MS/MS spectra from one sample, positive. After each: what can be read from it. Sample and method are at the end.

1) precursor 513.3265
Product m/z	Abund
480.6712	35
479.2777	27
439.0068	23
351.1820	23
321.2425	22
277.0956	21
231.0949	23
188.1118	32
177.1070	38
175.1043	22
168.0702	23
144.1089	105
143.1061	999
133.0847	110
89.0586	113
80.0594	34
The ion is C24H49O11+. This scan alone may not settle the call. (p = 0.91). Retention 4.3 min.
Fragment ions: 89.0586 C4H9O2+ | 133.0847 C6H13O3+ | 143.1061 C8H15O2+

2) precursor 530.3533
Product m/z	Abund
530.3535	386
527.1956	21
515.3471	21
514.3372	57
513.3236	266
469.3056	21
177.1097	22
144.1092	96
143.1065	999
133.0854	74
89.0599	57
[M+NH4]+ of C24H48O11, probably CCCCCC(=O)OCCOCCOCCOCCOCCOCCOCCOCCOCCO. (p = 0.71). Retention 4.3 min.
Candidates for C24H48O11 [M+NH4]+, with the chance of each: CCCCCC(=O)OCCOCCOCCOCCOCCOCCOCCOCCOCCO (0.71) | other (0.29)
Fragment ions: 89.0599 C4H9O2+ (*CCOCCO) | 133.0854 C6H13O3+ (*CCOCCOCCO) | 143.1065 C8H15O2+ (*CCOC(=O)CCCCC) | 513.3236 C24H49O11+ (NH3 lost) | 530.3535 precursor

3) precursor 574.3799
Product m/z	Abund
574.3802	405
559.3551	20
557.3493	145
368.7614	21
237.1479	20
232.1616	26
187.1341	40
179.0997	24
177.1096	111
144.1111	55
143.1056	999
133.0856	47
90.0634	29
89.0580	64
C26H56NO12+; most likely C26H52O12 as [M+NH4]+. No structure assigned. This scan alone may not settle the call. (p = 0.92). Retention 4.3 min.
Candidates for C26H52O12 [M+NH4]+, with the chance of each: CCCCCC(=O)OCCOCCOCCOCCOCCOCCOCCOCCOCCOCCO (0.45) | other (0.55)
Fragment ions: 133.0856 C6H13O3+ | 143.1056 C8H15O2+ | 557.3493 C26H53O12+ (NH3 lost) | 574.3802 precursor

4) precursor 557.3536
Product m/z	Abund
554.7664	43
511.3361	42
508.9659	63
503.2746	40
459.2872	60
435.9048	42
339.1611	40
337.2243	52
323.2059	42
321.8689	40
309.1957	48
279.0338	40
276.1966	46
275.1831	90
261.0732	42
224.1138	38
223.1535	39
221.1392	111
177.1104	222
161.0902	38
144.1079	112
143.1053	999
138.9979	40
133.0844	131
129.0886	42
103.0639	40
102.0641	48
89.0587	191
Ion formula probably C26H53O12+. This scan alone may not settle the call. Retention 4.4 min.

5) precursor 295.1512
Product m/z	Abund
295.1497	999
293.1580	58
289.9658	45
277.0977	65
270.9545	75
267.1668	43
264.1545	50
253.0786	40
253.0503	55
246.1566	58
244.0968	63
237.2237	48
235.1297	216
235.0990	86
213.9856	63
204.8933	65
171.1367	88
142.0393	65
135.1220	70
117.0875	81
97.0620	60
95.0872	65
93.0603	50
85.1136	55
Ion formula probably C14H24NaO5+. Retention 4.4 min.

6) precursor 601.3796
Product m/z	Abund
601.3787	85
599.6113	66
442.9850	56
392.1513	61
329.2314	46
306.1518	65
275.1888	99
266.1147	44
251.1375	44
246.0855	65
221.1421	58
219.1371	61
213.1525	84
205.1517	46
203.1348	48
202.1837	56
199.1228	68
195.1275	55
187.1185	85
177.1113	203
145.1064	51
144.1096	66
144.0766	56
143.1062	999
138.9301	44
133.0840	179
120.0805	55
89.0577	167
The ion is C28H57O13+. This scan alone may not settle the call. (p = 0.90). Retention 4.4 min.
Fragment ions: 143.1062 C8H15O2+ | 177.1113 C8H17O4+ | 219.1371 C14H19O2+ | 329.2314 C18H33O5+ | 601.3787 precursor

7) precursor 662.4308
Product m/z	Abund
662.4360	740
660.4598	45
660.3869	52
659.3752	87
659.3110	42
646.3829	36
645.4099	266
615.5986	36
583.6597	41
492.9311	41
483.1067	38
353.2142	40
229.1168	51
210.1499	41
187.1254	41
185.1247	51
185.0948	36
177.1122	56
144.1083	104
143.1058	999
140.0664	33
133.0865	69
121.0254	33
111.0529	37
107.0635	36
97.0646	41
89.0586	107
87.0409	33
Fragments with one fitting formula: 133.0865 C6H13O3+, 89.0586 C4H9O2+. Retention 4.4 min.

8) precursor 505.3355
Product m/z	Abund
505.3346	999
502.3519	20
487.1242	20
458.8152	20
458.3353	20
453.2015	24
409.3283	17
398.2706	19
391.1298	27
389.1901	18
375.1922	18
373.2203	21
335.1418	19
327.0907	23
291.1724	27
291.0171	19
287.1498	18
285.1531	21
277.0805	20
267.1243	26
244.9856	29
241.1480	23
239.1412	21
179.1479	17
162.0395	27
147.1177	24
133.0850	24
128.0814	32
Ion formula probably C26H49O9+. This scan alone may not settle the call. Retention 4.4 min.

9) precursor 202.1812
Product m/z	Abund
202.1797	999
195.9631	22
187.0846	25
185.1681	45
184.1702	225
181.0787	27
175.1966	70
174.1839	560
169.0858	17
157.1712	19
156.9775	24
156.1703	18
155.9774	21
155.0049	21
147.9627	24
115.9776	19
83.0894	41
C11H24NO2+; most likely C11H23NO2 as [M+H]+. No structure assigned. This scan alone may not settle the call. (p = 0.81). Retention 4.4 min.
Fragment ions: 174.1839 C10H24NO+ (CO lost) | 184.1702 C11H22NO+ (H2O lost) | 202.1797 precursor

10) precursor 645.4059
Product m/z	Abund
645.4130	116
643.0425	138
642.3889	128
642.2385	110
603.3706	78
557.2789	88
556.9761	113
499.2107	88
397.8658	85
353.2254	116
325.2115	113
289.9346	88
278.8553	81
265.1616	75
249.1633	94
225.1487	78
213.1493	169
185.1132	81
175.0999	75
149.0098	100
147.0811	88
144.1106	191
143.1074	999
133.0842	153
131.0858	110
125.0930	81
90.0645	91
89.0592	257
Ion formula probably C30H61O14+. (p = 0.60). Retention 4.4 min.
Fragment ions: 89.0592 C4H9O2+ | 131.0858 C10H11+ | 143.1074 C8H15O2+ | 147.0811 C10H11O+ | 213.1493 C12H21O3+ | 225.1487 C13H21O3+ | 249.1633 C19H21+ | 353.2254 C27H29+

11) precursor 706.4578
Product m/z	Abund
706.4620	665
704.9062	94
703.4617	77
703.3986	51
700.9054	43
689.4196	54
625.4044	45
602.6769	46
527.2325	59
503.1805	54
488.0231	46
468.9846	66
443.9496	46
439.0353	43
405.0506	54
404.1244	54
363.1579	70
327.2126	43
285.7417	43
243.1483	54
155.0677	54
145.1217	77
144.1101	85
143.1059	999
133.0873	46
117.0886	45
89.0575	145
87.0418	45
Ion formula probably C32H68NO15+. This scan alone may not settle the call. (p = 0.80). Retention 4.5 min.
Fragment ions: 143.1059 C8H15O2+ | 145.1217 C8H17O2+ | 363.1579 C23H23O4+ | 706.4620 precursor

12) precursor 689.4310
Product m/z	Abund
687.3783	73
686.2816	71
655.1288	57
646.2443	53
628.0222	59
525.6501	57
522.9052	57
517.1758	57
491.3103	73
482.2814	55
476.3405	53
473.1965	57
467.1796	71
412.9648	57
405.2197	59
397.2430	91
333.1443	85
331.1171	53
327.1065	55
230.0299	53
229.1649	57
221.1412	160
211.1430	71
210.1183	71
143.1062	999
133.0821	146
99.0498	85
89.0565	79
Ion formula probably C32H65O15+. Another ion of the same compound would help confirm this. (p = 0.72). Retention 4.5 min.
Fragment ions: 143.1062 C8H15O2+ | 327.1065 C15H19O8+ | 331.1171 C18H19O6+ | 397.2430 C18H37O9+

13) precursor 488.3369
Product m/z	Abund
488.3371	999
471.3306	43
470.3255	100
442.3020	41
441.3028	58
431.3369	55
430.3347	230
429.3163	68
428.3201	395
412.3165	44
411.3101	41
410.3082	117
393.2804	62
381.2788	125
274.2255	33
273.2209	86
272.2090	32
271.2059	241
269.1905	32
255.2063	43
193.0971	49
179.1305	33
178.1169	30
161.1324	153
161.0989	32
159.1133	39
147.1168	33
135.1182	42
The ion is C29H46NO5+. This scan alone may not settle the call. Retention 4.5 min.

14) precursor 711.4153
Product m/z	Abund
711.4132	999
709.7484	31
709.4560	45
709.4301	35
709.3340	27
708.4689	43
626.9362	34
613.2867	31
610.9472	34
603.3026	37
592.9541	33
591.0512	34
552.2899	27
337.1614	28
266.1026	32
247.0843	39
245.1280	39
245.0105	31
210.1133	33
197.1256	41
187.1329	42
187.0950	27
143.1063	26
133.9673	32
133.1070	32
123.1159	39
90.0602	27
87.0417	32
Ion formula probably C32H64NaO15+. Another ion of the same compound would help confirm this. Retention 4.5 min.

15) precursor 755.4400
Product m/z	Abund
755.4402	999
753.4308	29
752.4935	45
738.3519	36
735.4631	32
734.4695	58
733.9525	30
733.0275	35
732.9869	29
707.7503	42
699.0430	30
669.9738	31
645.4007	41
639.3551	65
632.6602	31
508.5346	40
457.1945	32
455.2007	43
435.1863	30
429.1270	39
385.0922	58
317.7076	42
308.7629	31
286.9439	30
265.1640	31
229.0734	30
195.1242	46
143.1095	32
Ion formula probably C34H68NaO16+. Another ion of the same compound would help confirm this. Retention 4.5 min.

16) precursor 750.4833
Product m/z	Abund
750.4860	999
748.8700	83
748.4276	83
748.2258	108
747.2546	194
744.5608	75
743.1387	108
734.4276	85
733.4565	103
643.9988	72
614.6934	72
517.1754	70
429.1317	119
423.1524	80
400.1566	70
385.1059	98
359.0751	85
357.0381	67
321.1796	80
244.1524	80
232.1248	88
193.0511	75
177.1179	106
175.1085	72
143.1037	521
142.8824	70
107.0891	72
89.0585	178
Ion formula probably C34H72NO16+. This scan alone may not settle the call. Retention 4.5 min.

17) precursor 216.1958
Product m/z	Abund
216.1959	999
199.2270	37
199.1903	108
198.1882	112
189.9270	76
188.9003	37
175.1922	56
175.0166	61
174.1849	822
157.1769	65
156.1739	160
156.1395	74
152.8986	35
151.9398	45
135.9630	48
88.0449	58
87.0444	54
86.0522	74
C12H26NO2+; most likely C12H25NO2 as [M+H]+. No structure assigned. This scan alone may not settle the call. (p = 0.92). Retention 4.5 min.
Candidates for C12H25NO2 [M+H]+, with the chance of each: CC(=O)NCCCCCCCCCCO (in silico) (0.13) | CCCCCCCCN(CCO)C(C)=O (in silico) (0.04) | other (0.83)
Fragment ions: 87.0444 C4H7O2+ | 156.1739 C10H22N+ (C2H4O2 lost) | 174.1849 C10H24NO+ (C2H2O lost) | 216.1959 precursor

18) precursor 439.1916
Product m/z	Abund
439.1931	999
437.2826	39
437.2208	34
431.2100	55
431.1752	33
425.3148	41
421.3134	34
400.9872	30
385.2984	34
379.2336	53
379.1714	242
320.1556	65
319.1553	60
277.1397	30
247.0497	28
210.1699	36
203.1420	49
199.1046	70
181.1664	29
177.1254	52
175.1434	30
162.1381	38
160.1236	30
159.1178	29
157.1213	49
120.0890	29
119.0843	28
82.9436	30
The ion is C20H32NaO9+. This scan alone may not settle the call. Retention 4.6 min.

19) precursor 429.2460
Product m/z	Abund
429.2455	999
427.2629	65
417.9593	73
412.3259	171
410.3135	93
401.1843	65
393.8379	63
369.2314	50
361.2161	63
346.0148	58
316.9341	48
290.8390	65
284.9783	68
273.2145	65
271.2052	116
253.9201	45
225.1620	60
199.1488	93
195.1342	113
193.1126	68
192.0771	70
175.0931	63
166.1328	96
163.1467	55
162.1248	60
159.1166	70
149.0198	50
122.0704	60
Fragments with one fitting formula: 159.1166 C12H15+, 122.0704 C6H8N3+. Retention 4.6 min.

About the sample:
Organism or sample type: Homo sapiens
Acquired on: maXis
Study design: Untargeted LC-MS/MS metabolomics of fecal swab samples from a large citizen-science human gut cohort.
Material: feces
Extract: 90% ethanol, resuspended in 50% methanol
Project: AmericanGut3K dataset
